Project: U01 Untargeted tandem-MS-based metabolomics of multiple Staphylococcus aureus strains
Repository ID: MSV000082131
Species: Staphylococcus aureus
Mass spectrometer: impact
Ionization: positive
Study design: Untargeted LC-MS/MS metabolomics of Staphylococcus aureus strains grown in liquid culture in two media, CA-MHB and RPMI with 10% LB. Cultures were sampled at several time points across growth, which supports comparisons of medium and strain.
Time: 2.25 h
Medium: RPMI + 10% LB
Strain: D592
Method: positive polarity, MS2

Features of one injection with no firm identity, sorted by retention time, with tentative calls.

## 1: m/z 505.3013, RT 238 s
**small [≤ 15 %]** 183.1472 [C10H19N2O+]	230.1563	249.1575 [C14H21N2O2+]
**large [> 15 %]** 136.0747 [C8H10NO+]	229.1528 [C11H21N2O3+]
Annotation: Tentatively CCC(C)C(NC(=O)C1CCCN1C(=O)C(NC(=O)C(N)Cc1ccc(O)cc1)C(C)CC)C(=O)O or a related isomer (C26H40N4O6, [M+H]+). Class: Polypeptides. Confidence 0.53.
Structure candidates for C26H40N4O6 [M+H]+, most likely first: CCC(C)C(NC(=O)C1CCCN1C(=O)C(NC(=O)C(N)Cc1ccc(O)cc1)C(C)CC)C(=O)O (38%); CCC(C)C(NC(=O)C1CCCN1C(=O)C(CC(C)C)NC(=O)C(N)Cc1ccc(O)cc1)C(=O)O (in silico) (3%); CCC(C)C(NC(=O)C(N)Cc1ccc(O)cc1)C(=O)N1CCCC1C(=O)NC(CC(C)C)C(=O)O (in silico) (3%); not listed (56%)

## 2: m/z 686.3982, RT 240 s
**small [≤ 15 %]** 169.1066 [C7H13N4O+]	197.1048 [C13H13N2+]	229.1520	230.1114	243.1307	413.2339 [C19H33N4O6+]	573.3137	669.3696 [C33H49N8O7+ (NH3 lost)]	670.3721
**large [> 15 %]** 686.3966 [precursor]
Annotation: Tentatively CCC(C)C(NC(=O)C1CCCN1C(=O)C(Cc1ccccc1)NC(=O)C1CCCN1C(=O)CNC(=O)C(N)CCCNC(=N)N)C(=O)O or a related isomer (C33H51N9O7, [M+H]+). Confidence 0.62.
Structure candidates for C33H51N9O7 [M+H]+, most likely first: CCC(C)C(NC(=O)C1CCCN1C(=O)C(Cc1ccccc1)NC(=O)C1CCCN1C(=O)CNC(=O)C(N)CCCNC(=N)N)C(=O)O (62%); CC(C)CC(NC(=O)C1CCCN1C(=O)C(Cc1ccccc1)NC(=O)C1CCCN1C(=O)CNC(=O)C(N)CCCNC(=N)N)C(=O)O (in silico) (3%); not listed (35%)

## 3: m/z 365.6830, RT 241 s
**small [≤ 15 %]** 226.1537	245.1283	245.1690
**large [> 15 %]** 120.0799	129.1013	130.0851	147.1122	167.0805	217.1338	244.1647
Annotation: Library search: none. No confident formula. Low-mass fragments fit 120.0799 C8H10N+.

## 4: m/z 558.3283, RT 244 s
**small [≤ 15 %]** 171.1482 [C9H19N2O+]	195.1125 [C10H15N2O2+]	199.1426 [C10H19N2O2+]	264.1404
**large [> 15 %]** 263.1378 [C14H19N2O3+]	360.1900 [C19H26N3O4+]	361.1932
Annotation: Likely CC(C)C(N)C(=O)NC(C(=O)N1CCCC1C(=O)N1CCCC1C(=O)NC(Cc1ccccc1)C(=O)O)C(C)C or a close isomer (C29H43N5O6, [M+H]+). Confidence 0.78.
Structure candidates for C29H43N5O6 [M+H]+, most likely first: CC(C)C(N)C(=O)NC(C(=O)N1CCCC1C(=O)N1CCCC1C(=O)NC(Cc1ccccc1)C(=O)O)C(C)C (78%); not listed (22%)

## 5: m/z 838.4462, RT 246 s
**small [≤ 15 %]** 245.1274 [C14H17N2O2+]	252.1334 [C12H18N3O3+]	366.2204
**large [> 15 %]** 230.1118	337.2223	365.2171	594.3239	595.3267	609.3385	838.4467 [precursor]
Annotation: Tentatively CCC(C)C(NC(=O)C1CCCN1C(=O)CNC(=O)C1CCCN1C(=O)C(Cc1ccccc1)NC(=O)C1CCCN1)C(=O)N1CCCC1C(=O)NC(CC(N)=O)C(=O)O or a related isomer (C41H59N9O10, [M+H]+). Confidence 0.52.
Structure candidates for C41H59N9O10 [M+H]+, most likely first: CCC(C)C(NC(=O)C1CCCN1C(=O)CNC(=O)C1CCCN1C(=O)C(Cc1ccccc1)NC(=O)C1CCCN1)C(=O)N1CCCC1C(=O)NC(CC(N)=O)C(=O)O (52%); CC(C)CC(NC(=O)C1CCCN1C(=O)CNC(=O)C1CCCN1C(=O)C(Cc1ccccc1)NC(=O)C1CCCN1)C(=O)N1CCCC1C(=O)NC(CC(N)=O)C(=O)O (in silico) (5%); not listed (43%)

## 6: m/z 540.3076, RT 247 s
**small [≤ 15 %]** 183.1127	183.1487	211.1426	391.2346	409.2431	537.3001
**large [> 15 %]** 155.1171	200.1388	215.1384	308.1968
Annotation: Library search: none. Tentative formulas, best first: C30H42N3O6+ 0.20; C27H46N3O6S+ 0.14.

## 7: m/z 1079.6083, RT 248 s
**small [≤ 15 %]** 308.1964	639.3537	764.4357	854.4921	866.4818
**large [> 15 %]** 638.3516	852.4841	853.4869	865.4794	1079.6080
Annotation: Tentatively CCC(C)C(NC(=O)C(N)CC(N)=O)C(=O)N1CCCC1C(=O)N1CCCC1C(=O)NC(CC(C)C)C(=O)NC(C(=O)NC(CCC(N)=O)C(=O)NC(C(=O)N1CCCC1C(=O)NC(C(=O)O)C(C)C)C(C)O)C(C)O or a related isomer (C49H82N12O15, [M+H]+). Confidence 0.51.
Structure candidates for C49H82N12O15 [M+H]+, most likely first: CCC(C)C(NC(=O)C(N)CC(N)=O)C(=O)N1CCCC1C(=O)N1CCCC1C(=O)NC(CC(C)C)C(=O)NC(C(=O)NC(CCC(N)=O)C(=O)NC(C(=O)N1CCCC1C(=O)NC(C(=O)O)C(C)C)C(C)O)C(C)O (34%); CC(C)CC(NC(=O)C1CCCN1C(=O)C1CCCN1C(=O)C(CC(C)C)NC(=O)C(N)CC(N)=O)C(=O)NC(C(=O)NC(CCC(N)=O)C(=O)NC(C(=O)N1CCCC1C(=O)NC(C(=O)O)C(C)C)C(C)O)C(C)O (in silico) (3%); not listed (63%)

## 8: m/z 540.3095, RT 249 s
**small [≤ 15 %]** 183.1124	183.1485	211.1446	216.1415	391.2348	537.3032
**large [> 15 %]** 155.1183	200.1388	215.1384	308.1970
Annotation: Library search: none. No confident formula. Low-mass fragments fit 155.1183 C8H15N2O+.

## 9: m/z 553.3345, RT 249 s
**small [≤ 15 %]** 155.1170 [C8H15N2O+]	183.1125 [C9H15N2O2+]	228.1327 [C10H18N3O3+]	230.1576
**large [> 15 %]** 200.1388 [C9H18N3O2+]	229.1535 [C11H21N2O3+]	326.2063 [C16H28N3O4+]	327.2083
Annotation: Tentatively CCC(C)C(NC(=O)C(N)CC(N)=O)C(=O)N1CCCC1C(=O)N1CCCC1C(=O)NC(CC(C)C)C(=O)O or a related isomer (C26H44N6O7, [M+H]+). Class: Polypeptides. Confidence 0.52.
Structure candidates for C26H44N6O7 [M+H]+, most likely first: CCC(C)C(NC(=O)C(N)CC(N)=O)C(=O)N1CCCC1C(=O)N1CCCC1C(=O)NC(CC(C)C)C(=O)O (30%); CCC(C)C(NC(=O)C1CCCN1C(=O)C1CCCN1C(=O)C(NC(=O)C(N)CC(N)=O)C(C)CC)C(=O)O (in silico) (10%); not listed (60%)

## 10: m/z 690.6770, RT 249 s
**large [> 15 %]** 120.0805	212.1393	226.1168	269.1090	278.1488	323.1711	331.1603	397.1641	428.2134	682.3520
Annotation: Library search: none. No confident formula. Low-mass fragments fit 120.0805 C8H10N+.

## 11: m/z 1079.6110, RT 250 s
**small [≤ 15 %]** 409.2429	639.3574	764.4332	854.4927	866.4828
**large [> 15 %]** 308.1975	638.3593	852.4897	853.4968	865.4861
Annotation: Tentatively CCC(C)C(NC(=O)C(N)CC(N)=O)C(=O)N1CCCC1C(=O)N1CCCC1C(=O)NC(CC(C)C)C(=O)NC(C(=O)NC(CCC(N)=O)C(=O)NC(C(=O)N1CCCC1C(=O)NC(C(=O)O)C(C)C)C(C)O)C(C)O or a related isomer (C49H82N12O15, [M+H]+). Class: Polypeptides. Confidence 0.50.
Structure candidates for C49H82N12O15 [M+H]+, most likely first: CCC(C)C(NC(=O)C(N)CC(N)=O)C(=O)N1CCCC1C(=O)N1CCCC1C(=O)NC(CC(C)C)C(=O)NC(C(=O)NC(CCC(N)=O)C(=O)NC(C(=O)N1CCCC1C(=O)NC(C(=O)O)C(C)C)C(C)O)C(C)O (34%); CC(C)CC(NC(=O)C1CCCN1C(=O)C1CCCN1C(=O)C(CC(C)C)NC(=O)C(N)CC(N)=O)C(=O)NC(C(=O)NC(CCC(N)=O)C(=O)NC(C(=O)N1CCCC1C(=O)NC(C(=O)O)C(C)C)C(C)O)C(C)O (in silico) (3%); not listed (63%)

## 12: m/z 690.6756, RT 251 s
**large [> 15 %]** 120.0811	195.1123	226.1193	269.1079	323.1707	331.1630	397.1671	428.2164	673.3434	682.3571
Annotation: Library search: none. No confident formula. Low-mass fragments fit 120.0811 C8H10N+.

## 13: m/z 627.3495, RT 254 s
**small [≤ 15 %]** 230.1571	530.2973
**large [> 15 %]** 155.0807 [C7H11N2O2+]	217.1322 [C13H17N2O+]	229.1536 [C11H21N2O3+]	245.1269 [C14H17N2O2+]	286.1748 [C13H24N3O4+]	383.2293	384.2311	627.3499 [precursor]
Annotation: Likely Isoleucine, L-prolyl-phenylalanyl-prolylglycyl-prolyl-, CCC(C)C(NC(=O)C1CCCN1C(=O)CNC(=O)C1CCCN1C(=O)C(Cc1ccccc1)NC(=O)C1CCCN1)C(=O)O or a close isomer (C32H46N6O7, [M+H]+). Confidence 0.71.
Structure candidates for C32H46N6O7 [M+H]+, most likely first: Isoleucine, L-prolyl-phenylalanyl-prolylglycyl-prolyl-, CCC(C)C(NC(=O)C1CCCN1C(=O)CNC(=O)C1CCCN1C(=O)C(Cc1ccccc1)NC(=O)C1CCCN1)C(=O)O (71%); CC(C)CC(NC(=O)C1CCCN1C(=O)CNC(=O)C1CCCN1C(=O)C(Cc1ccccc1)NC(=O)C1CCCN1)C(=O)O (in silico) (3%); not listed (26%)

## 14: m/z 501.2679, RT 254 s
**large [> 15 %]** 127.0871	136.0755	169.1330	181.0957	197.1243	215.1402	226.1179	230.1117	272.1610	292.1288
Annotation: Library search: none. No confident formula. Low-mass fragments fit 127.0871 C6H11N2O+.

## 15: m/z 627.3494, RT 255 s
**small [≤ 15 %]** 230.1571	530.2930 [C27H40N5O6+ (C5H7NO lost)]
**large [> 15 %]** 155.0807 [C7H11N2O2+]	217.1334 [C13H17N2O+]	229.1541 [C11H21N2O3+]	245.1270 [C14H17N2O2+]	286.1749 [C13H24N3O4+]	383.2273	384.2291	627.3485 [precursor]
Annotation: Likely Isoleucine, L-prolyl-phenylalanyl-prolylglycyl-prolyl-, CCC(C)C(NC(=O)C1CCCN1C(=O)CNC(=O)C1CCCN1C(=O)C(Cc1ccccc1)NC(=O)C1CCCN1)C(=O)O or a close isomer (C32H46N6O7, [M+H]+). Class: Polypeptides. Confidence 0.71.
Structure candidates for C32H46N6O7 [M+H]+, most likely first: Isoleucine, L-prolyl-phenylalanyl-prolylglycyl-prolyl-, CCC(C)C(NC(=O)C1CCCN1C(=O)CNC(=O)C1CCCN1C(=O)C(Cc1ccccc1)NC(=O)C1CCCN1)C(=O)O (71%); CC(C)CC(NC(=O)C1CCCN1C(=O)CNC(=O)C1CCCN1C(=O)C(Cc1ccccc1)NC(=O)C1CCCN1)C(=O)O (in silico) (3%); not listed (26%)

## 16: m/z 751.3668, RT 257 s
**large [> 15 %]** 166.0834	197.1265 [C10H17N2O2+]	233.1264 [C13H17N2O2+]	261.1220 [C14H17N2O3+]	263.1381 [C14H19N2O3+]	326.1680	360.1915	489.2327	490.2365	751.3639 [precursor]
Annotation: Likely CC(C)C(NC(=O)C1CCCN1C(=O)C(N)Cc1ccc(O)cc1)C(=O)NC(CCC(=O)O)C(=O)N1CCCC1C(=O)NC(Cc1ccccc1)C(=O)O or a close isomer (C38H50N6O10, [M+H]+). Confidence 0.77.
Structure candidates for C38H50N6O10 [M+H]+, most likely first: CC(C)C(NC(=O)C1CCCN1C(=O)C(N)Cc1ccc(O)cc1)C(=O)NC(CCC(=O)O)C(=O)N1CCCC1C(=O)NC(Cc1ccccc1)C(=O)O (77%); not listed (23%)

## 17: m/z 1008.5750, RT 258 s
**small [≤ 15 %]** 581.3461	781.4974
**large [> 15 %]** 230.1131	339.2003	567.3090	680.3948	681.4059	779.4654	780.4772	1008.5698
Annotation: Tentatively CCC(C)C(NC(=O)C(CCC(=O)O)NC(=O)C(CC(C)C)NC(=O)C(CCC(N)=O)NC(=O)C1CCCN1C(=O)C(N)C(C)C)C(=O)NC(C(=O)N1CCCC1C(=O)NC(CC(N)=O)C(=O)O)C(C)C or a related isomer (C46H77N11O14, [M+H]+). Confidence 0.58.
Structure candidates for C46H77N11O14 [M+H]+, most likely first: CCC(C)C(NC(=O)C(CCC(=O)O)NC(=O)C(CC(C)C)NC(=O)C(CCC(N)=O)NC(=O)C1CCCN1C(=O)C(N)C(C)C)C(=O)NC(C(=O)N1CCCC1C(=O)NC(CC(N)=O)C(=O)O)C(C)C (58%); not listed (42%)

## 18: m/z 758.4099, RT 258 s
**small [≤ 15 %]** 199.1071 [C9H15N2O3+]	245.1277 [C14H17N2O2+]	268.1656	589.3086	758.4144
**large [> 15 %]** 217.1330 [C13H17N2O+]	227.1024	344.1820	345.1856	588.3066
Annotation: Ion C37H56N7O10+, likely [M+H]+ of C37H55N7O10; structure open. Confidence 0.88.
Structure candidates for C37H55N7O10 [M+H]+, most likely first: CC(NC(=O)C(N)C(C)C)C(=O)N1CCCC1C(=O)NC(Cc1ccccc1)C(=O)N1CCCC1C(=O)NC(CCC(=O)O)C(=O)NC(C(=O)O)C(C)C (in silico) (22%); not listed (78%)

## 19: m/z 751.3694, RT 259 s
**large [> 15 %]** 166.0847 [C9H12NO2+]	197.1282 [C10H17N2O2+]	233.1259 [C13H17N2O2+]	261.1231 [C14H17N2O3+]	263.1391 [C14H19N2O3+]	326.1712	360.1927	489.2346	490.2331	751.3643 [precursor]
Annotation: Likely CC(C)C(NC(=O)C1CCCN1C(=O)C(N)Cc1ccc(O)cc1)C(=O)NC(CCC(=O)O)C(=O)N1CCCC1C(=O)NC(Cc1ccccc1)C(=O)O or a close isomer (C38H50N6O10, [M+H]+). Confidence 0.76.
Structure candidates for C38H50N6O10 [M+H]+, most likely first: CC(C)C(NC(=O)C1CCCN1C(=O)C(N)Cc1ccc(O)cc1)C(=O)NC(CCC(=O)O)C(=O)N1CCCC1C(=O)NC(Cc1ccccc1)C(=O)O (76%); not listed (24%)

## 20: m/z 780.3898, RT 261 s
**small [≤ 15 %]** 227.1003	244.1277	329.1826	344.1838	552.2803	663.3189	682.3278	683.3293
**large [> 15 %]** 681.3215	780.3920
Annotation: Ion C37H55N7NaO10+, likely [M+Na]+ of C37H55N7O10; structure open. Another ion of the same compound would help confirm this. Confidence 0.82.

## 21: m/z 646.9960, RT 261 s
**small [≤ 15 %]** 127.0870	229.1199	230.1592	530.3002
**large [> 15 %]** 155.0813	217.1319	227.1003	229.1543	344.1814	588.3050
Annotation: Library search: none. No confident formula. Low-mass fragments fit 127.0870 C6H11N2O+.

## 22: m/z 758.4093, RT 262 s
**small [≤ 15 %]** 199.1060 [C9H15N2O3+]	245.1267 [C14H17N2O2+]	268.1643 [C13H22N3O3+]	589.3065	758.4111 [precursor]
**large [> 15 %]** 217.1321 [C13H17N2O+]	227.1011	344.1804	345.1837	588.3028
Annotation: Ion C37H56N7O10+, likely [M+H]+ of C37H55N7O10; structure open. Confidence 0.88.
Structure candidates for C37H55N7O10 [M+H]+, most likely first: CC(NC(=O)C(N)C(C)C)C(=O)N1CCCC1C(=O)NC(Cc1ccccc1)C(=O)N1CCCC1C(=O)NC(CCC(=O)O)C(=O)NC(C(=O)O)C(C)C (in silico) (22%); not listed (78%)

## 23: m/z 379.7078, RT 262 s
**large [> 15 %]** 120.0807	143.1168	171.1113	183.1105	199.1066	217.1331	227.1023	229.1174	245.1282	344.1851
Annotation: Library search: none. No confident formula. Low-mass fragments fit 120.0807 C8H10N+.

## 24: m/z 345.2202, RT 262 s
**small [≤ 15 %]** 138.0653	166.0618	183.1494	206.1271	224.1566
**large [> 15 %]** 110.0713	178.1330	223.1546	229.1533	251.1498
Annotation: Likely magnesium adduct ion: MgC13H34N2O5Na+. Confidence 0.51.

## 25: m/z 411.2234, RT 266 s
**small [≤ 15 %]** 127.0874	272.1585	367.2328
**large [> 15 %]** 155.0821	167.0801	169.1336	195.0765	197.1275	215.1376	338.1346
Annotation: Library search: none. No confident formula. Mass differences fit CO2 to 367.2328. Low-mass fragments fit 169.1336 C9H17N2O+.

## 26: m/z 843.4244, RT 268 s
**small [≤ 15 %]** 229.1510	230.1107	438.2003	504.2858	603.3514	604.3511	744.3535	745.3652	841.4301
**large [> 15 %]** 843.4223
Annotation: Ion C38H60N8NaO12+, likely [M+Na]+ of C38H60N8O12; structure open. Another ion of the same compound would help confirm this. Confidence 0.80.

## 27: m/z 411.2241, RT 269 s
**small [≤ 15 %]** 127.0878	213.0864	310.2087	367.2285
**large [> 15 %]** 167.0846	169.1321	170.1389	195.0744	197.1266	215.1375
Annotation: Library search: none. No confident formula.

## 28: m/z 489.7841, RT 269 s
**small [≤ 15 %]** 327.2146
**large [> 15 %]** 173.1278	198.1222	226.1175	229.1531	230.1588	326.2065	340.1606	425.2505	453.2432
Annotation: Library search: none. No confident formula.

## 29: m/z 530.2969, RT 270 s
**small [≤ 15 %]** 120.0799 [C8H10N+]	230.1564	302.1490 [C16H20N3O3+]	369.2152 [C22H29N2O3+]	397.2086
**large [> 15 %]** 127.0848	155.0809 [C7H11N2O2+]	186.1233 [C8H16N3O2+]	229.1535 [C11H21N2O3+]	284.1255 [C17H18NO3+]
Annotation: Tentatively CCC(C)C(NC(=O)C1CCCN1C(=O)C(Cc1ccccc1)NC(=O)C1CCCN1C(=O)CN)C(=O)O or a related isomer (C27H39N5O6, [M+H]+). Confidence 0.52.
Structure candidates for C27H39N5O6 [M+H]+, most likely first: CCC(C)C(NC(=O)C1CCCN1C(=O)C(Cc1ccccc1)NC(=O)C1CCCN1C(=O)CN)C(=O)O (29%); CC(C)CC(NC(=O)C1CCCN1C(=O)C(Cc1ccccc1)NC(=O)C1CCCN1C(=O)CN)C(=O)O (17%); not listed (54%)

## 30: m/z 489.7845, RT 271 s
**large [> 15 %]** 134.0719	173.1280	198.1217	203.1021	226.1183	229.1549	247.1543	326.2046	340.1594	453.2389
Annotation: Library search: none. No confident formula.
